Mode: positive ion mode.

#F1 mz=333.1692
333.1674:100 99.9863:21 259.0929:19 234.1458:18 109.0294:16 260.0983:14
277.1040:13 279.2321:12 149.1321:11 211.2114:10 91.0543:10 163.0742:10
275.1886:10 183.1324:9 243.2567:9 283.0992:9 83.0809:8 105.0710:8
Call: Tentative composition C17H26NaO5+. This ion alone may not settle the call. Elutes at 3.5 min.

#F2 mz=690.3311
690.3280:100[C28H48N7O13+ (precursor)] 558.2795:59[C24H40N5O10+] 429.2351:34 330.1647:34 187.1094:30[C8H15N2O3+] 199.0726:17
530.2900:16[C21H44N3O12+] 244.0957:15 401.2400:14 197.1327:13[C15H17+] 559.2722:12[C23H39N6O10+] 361.1691:12
402.2467:12 344.1803:11 430.2425:10 300.1165:10[C7H18N5O8+] 187.1420:10 217.0812:10
Call: Likely formula C28H47N7O13 ([M+H]+, ion C28H48N7O13+). A better scan would help confirm this. Elutes at 1.1 min.

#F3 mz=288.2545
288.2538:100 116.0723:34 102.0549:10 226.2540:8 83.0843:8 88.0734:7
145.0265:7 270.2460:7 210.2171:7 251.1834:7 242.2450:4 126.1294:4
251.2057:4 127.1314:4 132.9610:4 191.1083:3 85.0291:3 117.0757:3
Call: Tentative composition C16H34NO3+. A better scan would help confirm this. Elutes at 3.5 min.

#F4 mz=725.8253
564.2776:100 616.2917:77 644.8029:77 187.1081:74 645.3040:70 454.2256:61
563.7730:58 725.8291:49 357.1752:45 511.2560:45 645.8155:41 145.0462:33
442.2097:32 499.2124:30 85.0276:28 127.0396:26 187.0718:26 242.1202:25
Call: Precursor loses C6H10O5 to 563.7730. No confident formula. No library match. Elutes at 1.7 min.

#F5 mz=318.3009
318.3012:100 256.2660:19[C16H34NO+ (C2H6O2 lost)] 88.0762:8[C4H10NO+] 257.2712:7 102.0911:6[C5H12NO+] 101.0611:5[C5H9O2+]
153.1171:3 129.0587:3 299.1988:3 212.2444:2 91.0536:2[C7H7+] 185.0999:2
139.1142:2 210.2189:2 316.2941:2 139.0723:2 194.9112:2 300.2740:2
Call: Tentative composition C18H40NO3+. Elutes at 3.4 min.

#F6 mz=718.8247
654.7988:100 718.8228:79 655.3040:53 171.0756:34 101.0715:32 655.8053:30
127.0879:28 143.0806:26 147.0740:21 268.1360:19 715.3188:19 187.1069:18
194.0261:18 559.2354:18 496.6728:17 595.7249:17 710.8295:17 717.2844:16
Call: By mass alone: 127.0879 C6H11N2O+, 101.0715 C4H9N2O+. No confident formula. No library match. Elutes at 1.3 min.

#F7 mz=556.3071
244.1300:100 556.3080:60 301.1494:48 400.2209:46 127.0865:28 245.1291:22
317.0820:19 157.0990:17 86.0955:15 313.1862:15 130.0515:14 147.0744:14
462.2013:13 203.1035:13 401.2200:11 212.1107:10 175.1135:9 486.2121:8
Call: By mass alone: 86.0955 C5H12N+. No confident formula. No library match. Elutes at 1.5 min.

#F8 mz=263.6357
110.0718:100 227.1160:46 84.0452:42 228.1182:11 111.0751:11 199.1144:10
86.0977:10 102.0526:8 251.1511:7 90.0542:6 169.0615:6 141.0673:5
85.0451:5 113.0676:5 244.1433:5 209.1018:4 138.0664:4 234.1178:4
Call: No confident formula. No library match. Elutes at 0.8 min.

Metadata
Species named by the depositors: Homo sapiens
MS platform: maXis
Material: culture supernatant
Strain: Lactobacillus crispatus EX533959VC07
Setting: aerobic
Medium: brain heart infusion broth
Method: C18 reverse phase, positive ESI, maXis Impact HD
Extract: SPE, 100% methanol elution
Dataset: HMP cultures full set
